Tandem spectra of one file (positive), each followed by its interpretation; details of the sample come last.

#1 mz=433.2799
79.0543 9 C6H7+
81.0701 9 C6H9+
83.0491 4
83.0855 17 C6H11+
93.0698 8 C7H9+
97.1011 73 C7H13+
107.0853 30 C8H11+
109.1009 7 C8H13+
111.0801 5 C7H11O+
125.0958 100
133.1010 4 C10H13+
135.0800 19
143.1063 9 C8H15O2+
145.1008 3
153.0907 27 C9H13O2+
171.1018 13 C9H15O3+
171.1377 8 C10H19O2+
189.1117 41 C9H17O4+
217.1431 44 C11H21O4+
227.1277 12 C12H19O4+
369.2243 9
415.2693 19 C22H39O7+ (H2O lost)
Annotation: Likely formula C22H40O8 ([M+H]+, ion C22H41O8+). (p = 0.85). RT 5.4 min.

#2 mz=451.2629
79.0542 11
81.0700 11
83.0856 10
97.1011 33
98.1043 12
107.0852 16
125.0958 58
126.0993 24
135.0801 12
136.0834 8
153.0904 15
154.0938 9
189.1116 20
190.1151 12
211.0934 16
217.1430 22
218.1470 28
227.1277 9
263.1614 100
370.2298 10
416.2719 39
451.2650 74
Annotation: By mass alone: 107.0852 C8H11+, 97.1011 C7H13+, 83.0856 C6H11+, 81.0700 C6H9+, 79.0542 C6H7+. RT 5.4 min.

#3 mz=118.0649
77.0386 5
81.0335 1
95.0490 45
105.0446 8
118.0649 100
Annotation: Best ion formula, uncertain: C8H8N+. RT 5.4 min.

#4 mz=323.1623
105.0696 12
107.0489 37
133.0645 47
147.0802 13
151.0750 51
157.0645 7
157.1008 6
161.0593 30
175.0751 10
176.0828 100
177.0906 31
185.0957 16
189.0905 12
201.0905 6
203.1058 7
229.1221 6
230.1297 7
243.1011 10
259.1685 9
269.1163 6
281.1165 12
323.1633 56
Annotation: Formula candidates: C21H23O3+ (score 0.49, explains 100%). Precursor loses C3H6 to 281.1165. By mass alone: 157.1008 C12H13+, 105.0696 C8H9+. RT 5.3 min.

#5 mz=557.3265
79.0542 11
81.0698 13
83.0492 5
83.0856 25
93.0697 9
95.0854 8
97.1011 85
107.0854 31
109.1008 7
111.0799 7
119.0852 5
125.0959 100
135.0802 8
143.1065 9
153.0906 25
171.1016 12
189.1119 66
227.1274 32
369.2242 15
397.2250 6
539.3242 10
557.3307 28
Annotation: Formula candidates: C36H45O5+ (score 0.44, explains 89%). By mass alone: 171.1016 C9H15O3+, 143.1065 C8H15O2+, 109.1008 C8H13+, 107.0854 C8H11+, 97.1011 C7H13+, 95.0854 C7H11+, 93.0697 C7H9+, 83.0856 C6H11+, 81.0698 C6H9+, 79.0542 C6H7+. RT 5.3 min.

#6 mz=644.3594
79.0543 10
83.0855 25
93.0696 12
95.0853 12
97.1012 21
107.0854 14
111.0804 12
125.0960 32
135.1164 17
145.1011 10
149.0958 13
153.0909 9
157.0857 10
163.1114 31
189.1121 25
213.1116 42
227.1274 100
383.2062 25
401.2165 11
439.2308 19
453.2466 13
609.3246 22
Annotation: Precursor loses H2O + NH3 to 609.3246. By mass alone: 157.0857 C8H13O3+, 145.1011 C11H13+, 135.1164 C10H15+, 111.0804 C7H11O+, 107.0854 C8H11+, 97.1012 C7H13+, 95.0853 C7H11+, 93.0696 C7H9+, 83.0855 C6H11+, 79.0543 C6H7+. RT 5.4 min.

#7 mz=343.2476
79.0543 54 C6H7+
81.0699 29 C6H9+
83.0491 9 C5H7O+
83.0855 42 C6H11+
93.0695 5 C7H9+
95.0855 9 C7H11+
97.1010 100 C7H13+
105.0332 5 C7H5O+
107.0854 49 C8H11+
109.1011 39 C8H13+
121.1010 7
125.0959 77
127.1115 86 C8H15O+
135.1165 8 C10H15+
143.1063 12 C8H15O2+
145.1005 5 C11H13+ (C8H22O5 lost)
145.1221 5 C8H17O2+ (C11H18O3 lost)
163.1120 7 C11H15O+ (C8H20O4 lost)
199.1321 13 C11H19O3+ (C8H16O2 lost)
201.1484 9 C11H21O3+ (C8H14O2 lost)
227.1277 6 C12H19O4+ (C7H16O lost)
343.2477 90 C19H35O5+ precursor
Annotation: Best ion formula, uncertain: C19H35O5+. RT 5.4 min.

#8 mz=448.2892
81.0699 25 C6H9+
83.0856 20 C6H11+
93.0696 16 C7H9+
95.0853 100 C7H11+
97.1009 46 C7H13+
107.0852 30 C8H11+
109.1011 43 C8H13+
111.0801 18 C7H11O+
125.0957 67
133.1009 51 C10H13+
135.0801 18
151.1114 52 C10H15O+
179.1060 21 C11H15O2+
189.1114 39 C9H17O4+
215.1275 63 C11H19O4+
217.1430 33 C11H21O4+
227.1281 32 C12H19O4+
229.1436 27 C12H21O4+
243.1589 17 C13H23O4+
273.1699 38 C14H25O5+ (C8H17NO3 lost)
385.2223 19 C20H33O7+ (C2H9NO lost)
413.2515 66 C22H37O7+ (H2O + NH3 lost)
Annotation: Best ion formula, uncertain: C22H42NO8+. (p = 0.62). RT 5.3 min.

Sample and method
Organism listed for the study: Homo sapiens
Instrument: Q Exactive
Material: surface swab
Extract: ethanol
Setting: house
Title: Homechem LCMS data
